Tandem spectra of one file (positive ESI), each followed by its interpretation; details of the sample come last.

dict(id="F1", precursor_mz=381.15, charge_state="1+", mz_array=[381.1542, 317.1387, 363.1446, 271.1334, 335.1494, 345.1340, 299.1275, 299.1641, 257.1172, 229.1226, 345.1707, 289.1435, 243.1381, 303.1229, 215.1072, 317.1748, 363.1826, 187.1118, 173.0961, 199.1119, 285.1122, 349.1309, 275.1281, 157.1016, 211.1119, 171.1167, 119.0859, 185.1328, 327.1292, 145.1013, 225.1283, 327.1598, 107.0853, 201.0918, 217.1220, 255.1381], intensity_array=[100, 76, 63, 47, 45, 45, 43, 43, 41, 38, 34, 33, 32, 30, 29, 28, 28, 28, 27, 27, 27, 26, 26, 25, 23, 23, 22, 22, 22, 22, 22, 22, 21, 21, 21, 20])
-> Low-mass fragments fit 171.1167 C13H15+, 119.0859 C9H11+, 107.0853 C8H11+. No confident formula. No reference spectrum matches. tR 5.4 min.

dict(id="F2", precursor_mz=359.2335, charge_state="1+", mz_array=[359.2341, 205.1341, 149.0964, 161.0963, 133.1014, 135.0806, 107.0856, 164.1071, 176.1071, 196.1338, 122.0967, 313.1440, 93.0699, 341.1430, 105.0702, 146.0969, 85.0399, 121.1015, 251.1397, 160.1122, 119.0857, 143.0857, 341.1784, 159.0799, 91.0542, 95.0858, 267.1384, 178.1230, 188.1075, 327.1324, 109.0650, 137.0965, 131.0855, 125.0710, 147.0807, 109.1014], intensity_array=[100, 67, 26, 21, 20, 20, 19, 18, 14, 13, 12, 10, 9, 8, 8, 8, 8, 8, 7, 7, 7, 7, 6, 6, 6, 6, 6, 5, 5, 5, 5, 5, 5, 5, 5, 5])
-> Low-mass fragments fit 164.1071 C10H14NO+, 160.1122 C11H14N+, 149.0964 C10H13O+, 146.0969 C10H12N+, 143.0857 C11H11+, 137.0965 C9H13O+, 135.0806 C9H11O+, 131.0855 C10H11+, 125.0710 C6H9N2O+, 122.0967 C8H12N+, 121.1015 C9H13+, 119.0857 C9H11+, 109.1014 C8H13+, 109.0650 C7H9O+, 107.0856 C8H11+, 105.0702 C8H9+, 95.0858 C7H11+, 93.0699 C7H9+, 91.0542 C7H7+, 85.0399 C3H5N2O+. No confident formula. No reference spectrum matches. tR 5.5 min.

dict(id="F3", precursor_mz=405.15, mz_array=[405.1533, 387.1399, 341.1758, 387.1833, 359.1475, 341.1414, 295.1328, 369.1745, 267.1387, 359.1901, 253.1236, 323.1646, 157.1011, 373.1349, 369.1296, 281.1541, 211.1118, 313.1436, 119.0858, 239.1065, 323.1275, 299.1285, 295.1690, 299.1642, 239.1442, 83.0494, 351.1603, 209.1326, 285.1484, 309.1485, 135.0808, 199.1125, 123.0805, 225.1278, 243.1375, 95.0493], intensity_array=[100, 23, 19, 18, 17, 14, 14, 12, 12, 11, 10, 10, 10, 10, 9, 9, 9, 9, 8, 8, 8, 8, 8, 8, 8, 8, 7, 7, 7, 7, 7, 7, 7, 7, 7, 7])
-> Likely metal adduct ion. tR 5.5 min.

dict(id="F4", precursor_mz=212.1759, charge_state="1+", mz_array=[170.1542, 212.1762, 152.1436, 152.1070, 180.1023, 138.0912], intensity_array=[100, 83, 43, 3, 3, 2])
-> Low-mass fragments fit 170.1542 C10H20NO+, 152.1436 C10H18N+. No confident formula. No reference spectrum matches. tR 5.5 min.

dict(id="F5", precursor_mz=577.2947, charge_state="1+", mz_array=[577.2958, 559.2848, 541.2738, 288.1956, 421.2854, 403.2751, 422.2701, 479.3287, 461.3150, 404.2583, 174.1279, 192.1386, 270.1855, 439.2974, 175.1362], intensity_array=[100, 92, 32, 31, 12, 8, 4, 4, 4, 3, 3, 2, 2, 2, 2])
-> No confident formula. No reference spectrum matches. tR 5.5 min.

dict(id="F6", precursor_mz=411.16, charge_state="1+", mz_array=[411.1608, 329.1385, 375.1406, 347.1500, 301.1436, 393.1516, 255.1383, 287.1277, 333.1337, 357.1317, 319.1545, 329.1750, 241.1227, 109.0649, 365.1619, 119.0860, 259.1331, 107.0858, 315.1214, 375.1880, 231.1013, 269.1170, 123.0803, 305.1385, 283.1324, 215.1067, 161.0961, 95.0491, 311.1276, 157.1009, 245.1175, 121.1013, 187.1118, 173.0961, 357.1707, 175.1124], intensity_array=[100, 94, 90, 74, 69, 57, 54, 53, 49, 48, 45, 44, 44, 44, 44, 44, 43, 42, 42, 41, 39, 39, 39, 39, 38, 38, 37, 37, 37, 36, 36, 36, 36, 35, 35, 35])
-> Likely metal adduct ion. tR 5.6 min.

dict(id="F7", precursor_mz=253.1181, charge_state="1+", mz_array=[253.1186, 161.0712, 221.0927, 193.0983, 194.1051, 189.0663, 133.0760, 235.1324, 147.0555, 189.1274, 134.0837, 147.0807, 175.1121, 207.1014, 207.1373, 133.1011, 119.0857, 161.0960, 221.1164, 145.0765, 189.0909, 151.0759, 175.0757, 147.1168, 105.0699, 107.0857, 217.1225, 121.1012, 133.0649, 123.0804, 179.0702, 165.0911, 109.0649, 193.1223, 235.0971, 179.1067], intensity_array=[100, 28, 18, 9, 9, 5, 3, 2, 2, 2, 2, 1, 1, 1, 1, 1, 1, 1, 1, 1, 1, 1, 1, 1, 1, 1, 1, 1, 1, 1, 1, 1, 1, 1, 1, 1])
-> Low-mass fragments fit 133.0760 C8H9N2+. No confident formula. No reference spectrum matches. tR 5.6 min.

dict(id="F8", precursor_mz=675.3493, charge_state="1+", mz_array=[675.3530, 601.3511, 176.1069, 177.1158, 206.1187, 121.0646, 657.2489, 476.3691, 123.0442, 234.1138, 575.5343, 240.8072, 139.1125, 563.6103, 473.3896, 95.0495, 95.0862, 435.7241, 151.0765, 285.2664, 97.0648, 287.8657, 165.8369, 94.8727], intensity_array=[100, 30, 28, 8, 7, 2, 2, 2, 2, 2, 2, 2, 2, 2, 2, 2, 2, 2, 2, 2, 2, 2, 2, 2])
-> Low-mass fragments fit 123.0442 C7H7O2+, 121.0646 C8H9O+, 97.0648 C6H9O+, 95.0862 C7H11+, 95.0495 C6H7O+. No confident formula. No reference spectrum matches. tR 5.7 min.

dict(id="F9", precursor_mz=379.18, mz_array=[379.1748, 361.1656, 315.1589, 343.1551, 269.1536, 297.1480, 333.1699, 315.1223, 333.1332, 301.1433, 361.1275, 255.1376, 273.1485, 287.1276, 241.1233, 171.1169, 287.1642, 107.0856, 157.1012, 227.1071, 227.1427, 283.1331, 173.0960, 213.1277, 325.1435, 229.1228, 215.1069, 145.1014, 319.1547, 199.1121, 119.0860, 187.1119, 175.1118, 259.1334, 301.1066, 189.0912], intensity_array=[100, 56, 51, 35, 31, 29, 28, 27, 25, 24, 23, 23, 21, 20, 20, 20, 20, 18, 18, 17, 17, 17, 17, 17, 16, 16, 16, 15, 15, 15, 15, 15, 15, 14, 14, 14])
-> Reads as calcium adduct ion (CaC16H34NO4Cl+). tR 5.7 min.

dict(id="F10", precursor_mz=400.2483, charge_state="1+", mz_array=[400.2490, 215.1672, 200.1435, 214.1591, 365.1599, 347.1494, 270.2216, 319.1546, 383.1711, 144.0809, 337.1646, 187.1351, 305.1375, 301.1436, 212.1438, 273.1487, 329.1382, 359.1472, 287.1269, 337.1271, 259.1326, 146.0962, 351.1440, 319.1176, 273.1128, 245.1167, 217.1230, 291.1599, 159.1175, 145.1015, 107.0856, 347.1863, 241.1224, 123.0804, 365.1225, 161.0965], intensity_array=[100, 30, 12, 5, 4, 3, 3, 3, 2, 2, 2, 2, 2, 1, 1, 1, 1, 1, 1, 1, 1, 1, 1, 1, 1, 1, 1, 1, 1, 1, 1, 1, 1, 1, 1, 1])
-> Low-mass fragments fit 144.0809 C10H10N+. No confident formula. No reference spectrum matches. tR 5.7 min.

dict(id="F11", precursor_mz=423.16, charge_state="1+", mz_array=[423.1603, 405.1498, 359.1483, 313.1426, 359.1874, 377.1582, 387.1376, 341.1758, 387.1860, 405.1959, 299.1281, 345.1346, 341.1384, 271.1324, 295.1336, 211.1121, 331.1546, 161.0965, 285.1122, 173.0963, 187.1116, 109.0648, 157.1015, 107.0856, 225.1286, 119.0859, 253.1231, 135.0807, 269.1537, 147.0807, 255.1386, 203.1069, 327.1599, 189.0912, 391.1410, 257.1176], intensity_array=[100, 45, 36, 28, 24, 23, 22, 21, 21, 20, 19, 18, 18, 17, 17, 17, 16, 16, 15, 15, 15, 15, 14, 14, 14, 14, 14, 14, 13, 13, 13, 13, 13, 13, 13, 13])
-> Likely metal adduct ion. tR 5.7 min.

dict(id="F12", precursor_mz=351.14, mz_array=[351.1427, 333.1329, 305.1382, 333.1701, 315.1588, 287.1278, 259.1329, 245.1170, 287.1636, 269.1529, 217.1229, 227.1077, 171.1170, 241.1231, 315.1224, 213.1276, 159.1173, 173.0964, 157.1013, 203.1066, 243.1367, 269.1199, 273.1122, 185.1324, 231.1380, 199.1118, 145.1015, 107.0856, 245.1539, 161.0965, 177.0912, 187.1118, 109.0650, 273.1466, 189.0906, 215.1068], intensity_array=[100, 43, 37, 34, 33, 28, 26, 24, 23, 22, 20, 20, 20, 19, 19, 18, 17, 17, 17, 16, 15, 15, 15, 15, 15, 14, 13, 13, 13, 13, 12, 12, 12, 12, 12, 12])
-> Reads as calcium adduct ion (CaC18H28O2Cl+). tR 5.7 min.

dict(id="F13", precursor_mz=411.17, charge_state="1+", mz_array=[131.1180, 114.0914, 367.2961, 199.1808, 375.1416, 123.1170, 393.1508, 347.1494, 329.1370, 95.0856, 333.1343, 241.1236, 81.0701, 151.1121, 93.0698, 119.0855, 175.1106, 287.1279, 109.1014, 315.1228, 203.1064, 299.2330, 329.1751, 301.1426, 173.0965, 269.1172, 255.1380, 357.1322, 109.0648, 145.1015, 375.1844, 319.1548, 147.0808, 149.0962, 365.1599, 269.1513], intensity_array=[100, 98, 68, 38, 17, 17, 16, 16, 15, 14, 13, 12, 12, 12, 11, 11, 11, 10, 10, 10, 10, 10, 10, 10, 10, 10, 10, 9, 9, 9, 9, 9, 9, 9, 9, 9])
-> Reads as calcium adduct ion (CaC16H34NO6Cl+). A better scan would help confirm this. tR 5.7 min.

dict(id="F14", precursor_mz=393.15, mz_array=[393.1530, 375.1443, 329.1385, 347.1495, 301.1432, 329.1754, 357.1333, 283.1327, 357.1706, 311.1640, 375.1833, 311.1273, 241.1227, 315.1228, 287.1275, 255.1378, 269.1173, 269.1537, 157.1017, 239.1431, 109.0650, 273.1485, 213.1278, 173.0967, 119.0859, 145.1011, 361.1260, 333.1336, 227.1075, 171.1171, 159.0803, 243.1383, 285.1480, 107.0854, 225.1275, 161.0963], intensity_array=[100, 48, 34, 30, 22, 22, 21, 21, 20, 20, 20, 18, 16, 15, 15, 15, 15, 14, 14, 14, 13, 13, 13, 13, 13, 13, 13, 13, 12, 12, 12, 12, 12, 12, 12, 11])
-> Reads as calcium adduct ion (CaC15H31NO6S+). tR 5.7 min.

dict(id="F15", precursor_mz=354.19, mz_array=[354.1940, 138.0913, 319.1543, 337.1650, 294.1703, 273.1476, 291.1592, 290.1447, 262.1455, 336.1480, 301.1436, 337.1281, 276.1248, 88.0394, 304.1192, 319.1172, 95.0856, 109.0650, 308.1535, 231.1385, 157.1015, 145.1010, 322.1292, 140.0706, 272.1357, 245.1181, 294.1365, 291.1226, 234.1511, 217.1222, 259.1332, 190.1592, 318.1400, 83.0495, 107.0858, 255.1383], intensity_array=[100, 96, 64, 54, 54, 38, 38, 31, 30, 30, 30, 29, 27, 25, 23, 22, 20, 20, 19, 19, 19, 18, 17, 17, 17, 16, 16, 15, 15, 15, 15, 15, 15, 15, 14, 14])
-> Low-mass fragments fit 140.0706 C7H10NO2+, 138.0913 C8H12NO+, 109.0650 C7H9O+, 107.0858 C8H11+, 95.0856 C7H11+, 88.0394 C3H6NO2+, 83.0495 C5H7O+. No confident formula. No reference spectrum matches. tR 5.8 min.

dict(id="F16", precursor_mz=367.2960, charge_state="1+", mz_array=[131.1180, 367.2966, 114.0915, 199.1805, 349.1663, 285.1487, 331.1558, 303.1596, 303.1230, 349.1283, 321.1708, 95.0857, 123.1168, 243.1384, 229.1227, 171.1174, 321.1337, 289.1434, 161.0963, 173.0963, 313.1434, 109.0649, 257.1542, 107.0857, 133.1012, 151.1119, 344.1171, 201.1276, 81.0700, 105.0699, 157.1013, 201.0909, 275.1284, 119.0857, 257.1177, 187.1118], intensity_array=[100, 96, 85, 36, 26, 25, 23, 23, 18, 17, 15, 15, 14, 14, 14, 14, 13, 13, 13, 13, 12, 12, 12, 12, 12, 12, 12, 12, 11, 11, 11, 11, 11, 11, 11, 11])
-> Low-mass fragments fit 151.1119 C10H15O+, 131.1180 C6H15N2O+, 123.1168 C9H15+, 119.0857 C9H11+, 114.0915 C6H12NO+, 109.0649 C7H9O+, 107.0857 C8H11+, 105.0699 C8H9+, 95.0857 C7H11+, 81.0700 C6H9+. No confident formula. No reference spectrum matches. tR 5.8 min.

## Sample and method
Source given for the study: environmental samples
Instrument: Q Exactive
Preparation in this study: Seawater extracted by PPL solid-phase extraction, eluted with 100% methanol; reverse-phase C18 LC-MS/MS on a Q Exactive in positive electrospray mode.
This injection: method: C18 reverse phase, positive ESI, Q Exactive; latitude and longitude as deposited: 34.85 N, 121.53 W; material: seawater dissolved organic matter; extract: PPL solid-phase extraction, methanol elution
Study: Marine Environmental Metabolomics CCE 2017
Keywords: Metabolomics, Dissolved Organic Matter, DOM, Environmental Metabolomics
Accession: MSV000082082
